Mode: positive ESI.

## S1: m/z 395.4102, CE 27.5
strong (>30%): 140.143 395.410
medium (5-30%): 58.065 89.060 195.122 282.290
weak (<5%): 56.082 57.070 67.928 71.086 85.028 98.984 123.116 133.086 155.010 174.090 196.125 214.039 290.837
[M+H]+ of C24H50N4; a weak lead is HALS: 61260-55-7, CC1(C)CC(NCCCCCCNC2CC(C)(C)NC(C)(C)C2)CC(C)(C)N1 or something close to it. Likely class: Piperidines. RT 425 s.
Structure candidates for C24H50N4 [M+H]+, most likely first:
HALS: 61260-55-7, CC1(C)CC(NCCCCCCNC2CC(C)(C)NC(C)(C)C2)CC(C)(C)N1 0.36
CC1NC(C)(C)CC(NCCCCCCNC2CC(C)(C)NC(C)C2C)C1C 0.03
CCCCCC(N)N(C1CC(C)(C)NC(C)(C)C1)C1CC(C)(C)NC(C)(C)C1 0.03
none of these 0.58
Assigned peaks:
395.410: precursor
282.290: C17H36N3+
140.143: C9H18N+
123.116: C9H15+
71.086: C5H11+
58.065: C3H8N+
57.070: C4H9+

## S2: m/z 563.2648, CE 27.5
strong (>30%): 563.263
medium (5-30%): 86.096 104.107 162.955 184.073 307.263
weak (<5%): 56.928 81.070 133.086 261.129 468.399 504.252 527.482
By mass alone: 133.086 C6H13O3+, 104.107 C5H14NO+, 86.096 C5H12N+, 81.070 C6H9+. Often a marker: 104.107 (choline); isomers are possible. No confident formula. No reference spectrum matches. RT 435 s.

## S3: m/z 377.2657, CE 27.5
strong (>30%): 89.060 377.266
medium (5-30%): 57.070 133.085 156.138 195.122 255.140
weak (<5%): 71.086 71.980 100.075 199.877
By mass alone: 156.138 C9H18NO+, 133.085 C6H13O3+, 100.075 C5H10NO+, 89.060 C4H9O2+, 71.086 C5H11+, 57.070 C4H9+. Often a marker: 133.085 (polyethylene glycol unit), 89.060 (polyethylene glycol unit); isomers are possible. No confident formula. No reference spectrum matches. RT 440 s.

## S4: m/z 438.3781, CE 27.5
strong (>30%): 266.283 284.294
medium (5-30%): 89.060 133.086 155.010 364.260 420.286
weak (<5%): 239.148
By mass alone: 133.086 C6H13O3+, 89.060 C4H9O2+. No confident formula. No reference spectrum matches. The spectrum may be mixed. RT 424 s.

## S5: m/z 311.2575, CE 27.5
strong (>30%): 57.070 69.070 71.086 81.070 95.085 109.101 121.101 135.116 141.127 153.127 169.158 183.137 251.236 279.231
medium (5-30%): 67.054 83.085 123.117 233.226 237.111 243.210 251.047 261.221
Likely formula C19H34O3 ([M+H]+, ion C19H35O3+). RT 429 s.
Assigned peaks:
279.231: C18H31O2+
261.221: C18H29O+
251.236: C17H31O+
243.210: C18H27+
233.226: C17H29+
183.137: C11H19O2+
169.158: C11H21O+
153.127: C10H17O+
141.127: C9H17O+
135.116: C10H15+
123.117: C9H15+
121.101: C9H13+
109.101: C8H13+
95.085: C7H11+
83.085: C6H11+
81.070: C6H9+
71.086: C5H11+
69.070: C5H9+
67.054: C5H7+
57.070: C4H9+

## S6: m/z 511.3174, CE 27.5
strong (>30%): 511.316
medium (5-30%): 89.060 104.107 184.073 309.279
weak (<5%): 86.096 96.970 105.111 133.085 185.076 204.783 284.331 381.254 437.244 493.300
By mass alone: 133.085 C6H13O3+, 104.107 C5H14NO+, 89.060 C4H9O2+, 86.096 C5H12N+. Often a marker: 133.085 (polyethylene glycol unit), 104.107 (choline), 89.060 (polyethylene glycol unit); isomers are possible. No confident formula. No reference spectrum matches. RT 432 s.

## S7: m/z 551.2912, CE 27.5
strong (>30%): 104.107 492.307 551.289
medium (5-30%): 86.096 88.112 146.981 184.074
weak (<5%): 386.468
By mass alone: 104.107 C5H14NO+, 88.112 C5H14N+, 86.096 C5H12N+. Often a marker: 104.107 (choline); isomers are possible. No confident formula. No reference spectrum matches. RT 424 s.

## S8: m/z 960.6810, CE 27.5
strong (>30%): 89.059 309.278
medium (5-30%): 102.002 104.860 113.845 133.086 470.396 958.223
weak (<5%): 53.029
By mass alone: 133.086 C6H13O3+, 89.059 C4H9O2+. Often a marker: 89.059 (polyethylene glycol unit); isomers are possible. No confident formula. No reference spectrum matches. RT 436 s.

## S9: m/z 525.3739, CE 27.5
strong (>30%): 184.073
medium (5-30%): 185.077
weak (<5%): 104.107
The ion is C26H55NO7P+. Likely class: Glycerophospholipids. What was isolated is the M+1 isotope of that ion. RT 426 s.

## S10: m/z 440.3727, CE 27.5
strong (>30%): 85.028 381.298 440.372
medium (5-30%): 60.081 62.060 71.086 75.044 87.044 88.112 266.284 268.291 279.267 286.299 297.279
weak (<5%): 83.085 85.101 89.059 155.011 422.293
Tentative composition C26H50NO4+. Likely class: Fatty Acyls. The spectrum may be mixed. RT 425 s.
Assigned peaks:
440.372: precursor
297.279: C19H37O2+
279.267: C19H35O+
266.284: C18H36N+
88.112: C5H14N+
87.044: C4H7O2+
85.101: C6H13+
85.028: C4H5O2+
83.085: C6H11+
75.044: C3H7O2+
71.086: C5H11+
62.060: C2H8NO+
60.081: C3H10N+

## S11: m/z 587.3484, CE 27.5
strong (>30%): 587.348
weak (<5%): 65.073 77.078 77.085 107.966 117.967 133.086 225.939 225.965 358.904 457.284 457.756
Tentative composition C31H52N2NaO5S+. This scan alone may not settle the call. RT 439 s.
Assigned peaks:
587.348: precursor
457.284: C25H42N2NaO2S+
225.965: C5H3N2NaO5S+•

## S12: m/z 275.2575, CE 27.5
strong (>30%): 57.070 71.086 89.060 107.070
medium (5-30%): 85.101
Likely 2-(2-dodecoxyethoxy)ethanol, CCCCCCCCCCCCOCCOCCO or a close isomer (C16H34O3, [M+H]+). Likely class: Organooxygen compounds. RT 429 s.
Structure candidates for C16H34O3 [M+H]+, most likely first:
2-(2-dodecoxyethoxy)ethanol, CCCCCCCCCCCCOCCOCCO 0.77
none of these 0.23
Assigned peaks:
107.070: C4H11O3+
85.101: C6H13+
71.086: C5H11+
57.070: C4H9+

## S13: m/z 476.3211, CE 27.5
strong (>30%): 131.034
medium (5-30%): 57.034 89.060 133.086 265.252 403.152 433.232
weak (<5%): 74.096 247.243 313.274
By mass alone: 133.086 C6H13O3+, 131.034 C5H7O4+, 89.060 C4H9O2+, 57.034 C3H5O+. No confident formula. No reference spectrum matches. RT 429 s.

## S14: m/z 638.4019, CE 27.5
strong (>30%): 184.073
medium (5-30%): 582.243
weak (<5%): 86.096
Tentatively the lipid PC 23:1;O2 (C31H60NO10P, [M+H]+). RT 430 s.
Assigned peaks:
86.096: C5H12N+

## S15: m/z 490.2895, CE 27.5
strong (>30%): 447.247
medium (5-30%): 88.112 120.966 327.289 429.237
Tentatively the lipid LPE 17:0 (C22H46NO7P, [M+Na]+). RT 425 s.
Assigned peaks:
447.247: C20H41NaO7P+
429.237: C20H39NaO6P+
327.289: C20H39O3+
88.112: C5H14N+

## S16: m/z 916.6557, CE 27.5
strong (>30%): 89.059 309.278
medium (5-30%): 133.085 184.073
Likely CCCCCCCCC=CCCCCCCCC(=O)OCCOCCOCCOCCOCCOCCOCCOCCOCCOCCOCCOCCOCCOCCO or a close isomer (C46H90O16, [M+NH4]+). RT 438 s.
Structure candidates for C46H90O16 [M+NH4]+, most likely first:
CCCCCCCCC=CCCCCCCCC(=O)OCCOCCOCCOCCOCCOCCOCCOCCOCCOCCOCCOCCOCCOCCO 0.73
none of these 0.27
Assigned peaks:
309.278: C20H37O2+
133.085: C6H13O3+
89.059: C4H9O2+

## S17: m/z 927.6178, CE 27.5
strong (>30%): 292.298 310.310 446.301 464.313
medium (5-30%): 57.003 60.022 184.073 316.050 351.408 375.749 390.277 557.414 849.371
Tentative composition C46H93N2O12P2+. This ion alone may not settle the call. RT 425 s.
Assigned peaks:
557.414: C30H57N2O7+
464.313: C23H47NO6P+
446.301: C23H45NO5P+
310.310: C20H40NO+

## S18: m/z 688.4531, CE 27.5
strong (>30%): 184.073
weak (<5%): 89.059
Tentative composition C36H67NO9P+. Likely class: Glycerophospholipids. RT 426 s.

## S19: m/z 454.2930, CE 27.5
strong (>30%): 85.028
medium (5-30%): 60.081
Likely the lipid LPE 16:0 (C21H44NO7P, [M+H]+). This scan alone may not settle the call. The spectrum may be mixed. RT 428 s.
Assigned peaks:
85.028: C4H5O2+
60.081: C3H10N+

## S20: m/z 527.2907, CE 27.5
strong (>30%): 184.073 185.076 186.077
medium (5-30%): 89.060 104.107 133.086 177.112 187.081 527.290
By mass alone: 133.086 C6H13O3+, 104.107 C5H14NO+, 89.060 C4H9O2+. Often a marker: 133.086 (polyethylene glycol unit); isomers are possible. No confident formula. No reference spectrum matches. RT 434 s.

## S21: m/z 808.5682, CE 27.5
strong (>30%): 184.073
[M+H]+ of C42H82NO11P; a weak lead is CCCCCCCCCCCCCCCC(=O)OCC(COP(=O)([O-])OCC[N+](C)(C)C)OC(=O)CCCCCCCC1OOC(CCCCCCCC)O1 or something close to it. Likely class: Glycerophospholipids. RT 428 s.

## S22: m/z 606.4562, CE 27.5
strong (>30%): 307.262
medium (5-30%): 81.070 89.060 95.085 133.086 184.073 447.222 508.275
Likely formula C32H60O9 ([M+NH4]+, ion C32H64NO9+). RT 430 s.
Structure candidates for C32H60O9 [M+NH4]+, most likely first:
CCCCCC=CCC=CCCCCCCCC(=O)OCCOCCOCCOCCOCCOCCOCCO (in silico) 0.18
none of these 0.82
Assigned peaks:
307.262: C20H35O2+
95.085: C7H11+
81.070: C6H9+

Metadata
Instrument: Thermo Q Exactive Orbitrap
Method: positive mode
Run type: pooled QC
Sample: treatment: Control Diet; genotype: WT; material: Heart; chromatography: Reversed phase; Imtakt Cadenza CD-C18 (150 x 2.1mm, 3um)
Project: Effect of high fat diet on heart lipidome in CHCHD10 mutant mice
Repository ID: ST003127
